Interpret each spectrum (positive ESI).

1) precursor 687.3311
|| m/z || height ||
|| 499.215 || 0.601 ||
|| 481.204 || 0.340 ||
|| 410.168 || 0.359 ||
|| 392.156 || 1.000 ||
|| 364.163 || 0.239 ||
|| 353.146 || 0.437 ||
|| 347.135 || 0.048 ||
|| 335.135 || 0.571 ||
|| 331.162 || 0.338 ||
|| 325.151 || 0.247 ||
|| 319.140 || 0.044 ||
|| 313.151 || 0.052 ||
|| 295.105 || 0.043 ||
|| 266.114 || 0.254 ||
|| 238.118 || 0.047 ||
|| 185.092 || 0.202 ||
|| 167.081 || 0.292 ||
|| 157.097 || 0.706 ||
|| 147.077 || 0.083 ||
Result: Low-mass fragments fit 167.081 C8H11N2O2+, 157.097 C7H13N2O2+, 147.077 C5H11N2O3+. It comes off at 43 s.

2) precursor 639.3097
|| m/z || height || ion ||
|| 639.312 || 0.915 || precursor ||
|| 615.802 || 0.059 ||  ||
|| 582.289 || 0.121 || C25H40N7O9+ (loss of C2H3NO) ||
|| 485.233 || 0.237 ||  ||
|| 422.206 || 0.057 || C24H28N3O4+ ||
|| 397.230 || 0.065 ||  ||
|| 315.166 || 0.330 ||  ||
|| 268.130 || 0.059 ||  ||
|| 250.120 || 0.104 ||  ||
|| 226.119 || 0.085 || C10H16N3O3+ ||
|| 219.012 || 0.060 ||  ||
|| 171.076 || 0.134 || C7H11N2O3+ ||
|| 169.097 || 0.207 || C8H13N2O2+ ||
|| 155.082 || 0.568 || C7H11N2O2+ ||
|| 141.103 || 0.067 || C7H13N2O+ ||
|| 137.895 || 0.051 ||  ||
|| 127.086 || 1.000 || C6H11N2O+ ||
|| 118.921 || 0.053 ||  ||
|| 96.081 || 0.060 || C6H10N+ ||
|| 86.060 || 0.082 || C4H8NO+ ||
|| 84.018 || 0.051 ||  ||
|| 82.935 || 0.052 ||  ||
Result: Likely formula C27H42N8O10 ([M+H]+, ion C27H43N8O10+). Likely class: Polypeptides. It comes off at 45 s.
Ranked candidates for C27H42N8O10 [M+H]+: CC(NC(=O)CNC(=O)C(C)NC(=O)C1CCCN1C(=O)CNC(=O)C1CC(O)CN1C(=O)C1CCCN1C(=O)CN)C(=O)O (in silico) 0.15; not listed 0.85

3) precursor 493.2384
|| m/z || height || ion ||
|| 493.239 || 1.000 || precursor ||
|| 422.201 || 0.501 || C17H29N5NaO6+ (loss of C3H5NO) ||
|| 325.148 || 0.132 || C12H22N4NaO5+ (loss of C8H12N2O2) ||
Result: Best ion formula, uncertain: C20H34N6NaO7+. It comes off at 58 s.

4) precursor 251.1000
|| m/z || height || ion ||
|| 251.100 || 1.000 || precursor ||
|| 232.929 || 0.291 ||  ||
|| 204.933 || 0.056 ||  ||
|| 154.084 || 0.181 || C6H13NNaO2+ (loss of C4H3NO2) ||
|| 152.032 || 0.258 || C5H7NNaO3+ (loss of C5H9NO) ||
|| 142.913 || 0.051 ||  ||
|| 138.053 || 0.189 || C5H9NNaO2+ (loss of C5H7NO2) ||
|| 103.084 || 0.045 ||  ||
|| 86.097 || 0.047 || C5H12N+ (loss of C5H4NNaO4) ||
Result: Likely formula C10H16N2O4 ([M+Na]+, ion C10H16N2NaO4+). Likely class: Carboxylic acids and derivatives. It comes off at 61 s.

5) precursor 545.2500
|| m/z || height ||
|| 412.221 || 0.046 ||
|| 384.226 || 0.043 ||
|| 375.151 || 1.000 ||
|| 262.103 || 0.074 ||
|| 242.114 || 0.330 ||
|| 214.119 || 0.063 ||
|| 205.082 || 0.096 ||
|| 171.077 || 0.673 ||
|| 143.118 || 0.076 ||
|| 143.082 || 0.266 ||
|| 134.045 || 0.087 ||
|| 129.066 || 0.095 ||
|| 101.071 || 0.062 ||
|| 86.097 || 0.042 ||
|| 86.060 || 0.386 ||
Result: Low-mass fragments fit 171.077 C7H11N2O3+, 143.118 C7H15N2O+, 143.082 C6H11N2O2+, 129.066 C5H9N2O2+, 101.071 C4H9N2O+, 86.060 C4H8NO+. It comes off at 70 s.

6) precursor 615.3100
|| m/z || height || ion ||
|| 370.209 || 0.321 || C16H28N5O5+ ||
|| 342.214 || 0.473 ||  ||
|| 325.187 || 0.102 ||  ||
|| 324.203 || 0.042 || C15H26N5O3+ ||
|| 299.171 || 0.046 ||  ||
|| 268.166 || 0.135 || C13H22N3O3+ ||
|| 257.124 || 0.403 || C10H17N4O4+ ||
|| 246.108 || 1.000 || C9H16N3O5+ ||
|| 229.129 || 0.128 || C9H17N4O3+ ||
|| 212.103 || 0.085 || C9H14N3O3+ ||
|| 200.103 || 0.086 || C8H14N3O3+ ||
|| 197.128 || 0.193 || C10H17N2O2+ ||
|| 186.087 || 0.085 || C7H12N3O3+ ||
|| 171.077 || 0.194 || C7H11N2O3+ ||
|| 169.134 || 0.162 || C9H17N2O+ ||
|| 155.081 || 0.120 || C7H11N2O2+ ||
|| 143.118 || 0.073 || C7H15N2O+ ||
|| 143.082 || 0.094 || C6H11N2O2+ ||
|| 141.066 || 0.049 || C6H9N2O2+ ||
|| 129.066 || 0.129 || C5H9N2O2+ ||
|| 101.071 || 0.073 || C4H9N2O+ ||
|| 86.097 || 0.154 || C5H12N+ ||
|| 86.060 || 0.421 || C4H8NO+ ||
Result: Best ion formula, uncertain: C25H43N8O10+. It comes off at 88 s.

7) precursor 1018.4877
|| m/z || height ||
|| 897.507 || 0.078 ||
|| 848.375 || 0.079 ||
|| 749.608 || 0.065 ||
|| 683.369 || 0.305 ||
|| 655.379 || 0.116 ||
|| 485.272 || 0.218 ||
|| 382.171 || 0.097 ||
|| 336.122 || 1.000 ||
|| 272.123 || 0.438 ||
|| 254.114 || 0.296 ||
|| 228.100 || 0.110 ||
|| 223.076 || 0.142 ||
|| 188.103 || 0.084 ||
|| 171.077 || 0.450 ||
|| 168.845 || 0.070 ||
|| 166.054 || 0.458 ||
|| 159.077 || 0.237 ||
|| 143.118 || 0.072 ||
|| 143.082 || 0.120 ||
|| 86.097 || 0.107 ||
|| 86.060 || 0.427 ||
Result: Low-mass fragments fit 171.077 C7H11N2O3+, 143.118 C7H15N2O+, 143.082 C6H11N2O2+, 86.097 C5H12N+, 86.060 C4H8NO+. It comes off at 128 s.

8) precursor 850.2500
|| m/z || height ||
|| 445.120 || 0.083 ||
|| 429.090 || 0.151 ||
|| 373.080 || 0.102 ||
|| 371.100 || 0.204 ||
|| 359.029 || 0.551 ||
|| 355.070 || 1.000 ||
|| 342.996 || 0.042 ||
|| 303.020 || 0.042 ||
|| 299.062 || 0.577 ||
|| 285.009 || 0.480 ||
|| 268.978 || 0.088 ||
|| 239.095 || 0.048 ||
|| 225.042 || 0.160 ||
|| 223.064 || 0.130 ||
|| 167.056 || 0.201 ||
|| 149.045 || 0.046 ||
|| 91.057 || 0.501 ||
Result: Likely siloxane background ion. It comes off at 337 s.

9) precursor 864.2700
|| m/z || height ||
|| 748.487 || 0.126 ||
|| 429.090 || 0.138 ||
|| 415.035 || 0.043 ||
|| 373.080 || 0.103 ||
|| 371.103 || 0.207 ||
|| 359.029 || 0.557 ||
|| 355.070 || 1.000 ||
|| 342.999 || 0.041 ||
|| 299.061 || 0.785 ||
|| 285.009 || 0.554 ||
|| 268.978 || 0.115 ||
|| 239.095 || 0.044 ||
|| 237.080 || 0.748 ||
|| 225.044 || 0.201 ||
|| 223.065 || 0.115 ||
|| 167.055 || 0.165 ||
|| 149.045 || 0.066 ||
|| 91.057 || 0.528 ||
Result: Likely siloxane background ion. It comes off at 345 s.

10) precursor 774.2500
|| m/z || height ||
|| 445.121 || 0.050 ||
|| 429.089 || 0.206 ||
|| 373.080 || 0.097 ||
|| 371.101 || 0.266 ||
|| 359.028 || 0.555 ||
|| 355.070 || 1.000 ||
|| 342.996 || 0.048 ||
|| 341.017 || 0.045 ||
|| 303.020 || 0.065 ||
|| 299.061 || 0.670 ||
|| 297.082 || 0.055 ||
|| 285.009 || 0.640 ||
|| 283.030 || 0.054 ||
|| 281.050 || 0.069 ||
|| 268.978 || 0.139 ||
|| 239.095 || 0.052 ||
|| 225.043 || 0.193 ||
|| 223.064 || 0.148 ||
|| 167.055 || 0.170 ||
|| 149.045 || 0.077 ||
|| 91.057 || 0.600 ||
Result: Likely siloxane background ion. It comes off at 346 s.

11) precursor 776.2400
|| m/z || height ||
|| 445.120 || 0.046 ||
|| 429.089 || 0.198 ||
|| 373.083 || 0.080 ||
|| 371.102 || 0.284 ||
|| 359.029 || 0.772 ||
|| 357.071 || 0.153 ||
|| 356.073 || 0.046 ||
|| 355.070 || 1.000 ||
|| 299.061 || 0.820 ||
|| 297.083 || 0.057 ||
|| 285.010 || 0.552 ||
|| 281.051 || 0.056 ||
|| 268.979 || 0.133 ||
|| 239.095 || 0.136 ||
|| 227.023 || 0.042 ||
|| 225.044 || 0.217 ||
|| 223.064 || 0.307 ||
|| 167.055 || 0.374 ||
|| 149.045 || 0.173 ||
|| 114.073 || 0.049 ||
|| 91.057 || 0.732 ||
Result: Likely siloxane background ion. It comes off at 351 s.

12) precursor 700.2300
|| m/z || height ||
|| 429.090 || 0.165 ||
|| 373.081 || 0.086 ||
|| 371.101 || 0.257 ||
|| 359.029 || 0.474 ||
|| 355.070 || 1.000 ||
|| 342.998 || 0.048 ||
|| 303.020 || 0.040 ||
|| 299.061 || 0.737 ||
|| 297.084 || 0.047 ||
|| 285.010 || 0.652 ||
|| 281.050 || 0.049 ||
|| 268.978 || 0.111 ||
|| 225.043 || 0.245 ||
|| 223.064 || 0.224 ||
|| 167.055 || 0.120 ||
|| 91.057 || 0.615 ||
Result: Likely siloxane background ion. It comes off at 368 s.

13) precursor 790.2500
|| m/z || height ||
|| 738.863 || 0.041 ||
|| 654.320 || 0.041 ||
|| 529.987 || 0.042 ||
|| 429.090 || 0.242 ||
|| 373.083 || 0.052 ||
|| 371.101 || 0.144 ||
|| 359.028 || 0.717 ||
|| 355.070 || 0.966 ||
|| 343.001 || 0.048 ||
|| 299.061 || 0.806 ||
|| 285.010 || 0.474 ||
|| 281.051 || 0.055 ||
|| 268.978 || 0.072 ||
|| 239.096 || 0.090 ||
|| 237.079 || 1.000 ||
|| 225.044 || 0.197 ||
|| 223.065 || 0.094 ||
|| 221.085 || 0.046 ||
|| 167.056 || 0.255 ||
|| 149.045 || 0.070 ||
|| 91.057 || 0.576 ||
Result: Likely siloxane background ion. It comes off at 369 s.

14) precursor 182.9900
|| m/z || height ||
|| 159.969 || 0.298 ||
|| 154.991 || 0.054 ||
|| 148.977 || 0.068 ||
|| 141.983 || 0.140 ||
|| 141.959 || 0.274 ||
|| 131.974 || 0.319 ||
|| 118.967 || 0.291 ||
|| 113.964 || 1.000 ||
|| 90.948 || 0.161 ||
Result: Likely inorganic or metal-containing ion. It comes off at 371 s.

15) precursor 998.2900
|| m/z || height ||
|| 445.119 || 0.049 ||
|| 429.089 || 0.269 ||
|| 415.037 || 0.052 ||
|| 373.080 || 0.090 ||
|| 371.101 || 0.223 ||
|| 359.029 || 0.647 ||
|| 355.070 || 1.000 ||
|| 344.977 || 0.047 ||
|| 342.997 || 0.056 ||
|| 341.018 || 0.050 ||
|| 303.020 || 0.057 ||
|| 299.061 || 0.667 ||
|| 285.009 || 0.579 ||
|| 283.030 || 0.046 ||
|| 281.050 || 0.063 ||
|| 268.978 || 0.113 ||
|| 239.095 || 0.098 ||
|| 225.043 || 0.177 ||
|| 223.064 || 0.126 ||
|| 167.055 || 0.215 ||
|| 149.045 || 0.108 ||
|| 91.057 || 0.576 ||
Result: Likely siloxane background ion. It comes off at 372 s.

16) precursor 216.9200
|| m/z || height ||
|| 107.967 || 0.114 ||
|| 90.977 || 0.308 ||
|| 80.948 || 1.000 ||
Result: Likely inorganic or metal-containing ion. It comes off at 382 s.

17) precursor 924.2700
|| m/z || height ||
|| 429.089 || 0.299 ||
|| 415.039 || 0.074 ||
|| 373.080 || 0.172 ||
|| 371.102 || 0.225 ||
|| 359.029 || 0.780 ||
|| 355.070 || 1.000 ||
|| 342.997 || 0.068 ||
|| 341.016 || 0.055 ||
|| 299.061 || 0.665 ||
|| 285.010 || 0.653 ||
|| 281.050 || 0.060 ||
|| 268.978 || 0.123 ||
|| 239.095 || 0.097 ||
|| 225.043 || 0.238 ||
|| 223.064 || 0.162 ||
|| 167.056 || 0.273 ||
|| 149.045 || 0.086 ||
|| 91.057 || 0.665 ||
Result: Likely siloxane background ion. It comes off at 383 s.

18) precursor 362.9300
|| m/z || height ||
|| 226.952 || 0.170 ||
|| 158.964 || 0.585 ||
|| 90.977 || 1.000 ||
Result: Reads as salt cluster ion (C2H9O10SNa6+). It comes off at 385 s.

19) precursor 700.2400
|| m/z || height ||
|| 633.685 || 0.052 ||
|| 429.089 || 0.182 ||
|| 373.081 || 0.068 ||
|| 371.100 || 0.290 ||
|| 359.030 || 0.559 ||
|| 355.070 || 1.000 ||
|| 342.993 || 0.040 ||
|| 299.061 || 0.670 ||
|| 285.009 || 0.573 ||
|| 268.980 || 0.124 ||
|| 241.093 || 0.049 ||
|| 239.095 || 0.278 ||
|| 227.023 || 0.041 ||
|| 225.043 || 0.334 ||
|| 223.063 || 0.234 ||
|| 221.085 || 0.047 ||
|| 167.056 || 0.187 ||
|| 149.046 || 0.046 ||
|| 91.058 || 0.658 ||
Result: Likely siloxane background ion. It comes off at 417 s.

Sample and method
Acquired on: Q Exactive
Preparation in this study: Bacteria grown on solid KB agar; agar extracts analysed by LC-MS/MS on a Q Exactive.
Medium: KB agar
Run type: medium control
Study: Pseud Bac interaction
